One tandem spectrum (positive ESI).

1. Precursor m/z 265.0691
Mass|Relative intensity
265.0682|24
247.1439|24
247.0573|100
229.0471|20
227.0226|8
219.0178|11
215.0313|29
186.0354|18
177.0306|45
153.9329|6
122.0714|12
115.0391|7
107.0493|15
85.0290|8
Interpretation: Ion formula probably C11H14NaO6+. This scan alone may not settle the call. Estimated probability 0.65. Eluted at 153 s.
Annotated peaks: 85.0290: C4H5O2+; 107.0493: C7H7O+; 115.0391: C5H7O3+; 247.0573: C11H12NaO5+ (loss of H2O); 265.0682: C11H14NaO6+ precursor
Candidates for C11H14O6 [M+Na]+, with the chance of each: 11% COC(=O)C1=COC(O)C2C1C=CC2(O)CO; 3% COC(=O)C1=COC(O)C2C(C)=CC(O)C12O; 86% not listed

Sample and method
Organism or sample type: Stachytarpheta cayennensis
Mass spectrometer: Q Exactive
This injection: method: C18 reverse phase, positive mode, Q Exactive; material: plant; extract: methanol-water (4:1); latitude and longitude as deposited: 21.62 N, 158.01 W
Study: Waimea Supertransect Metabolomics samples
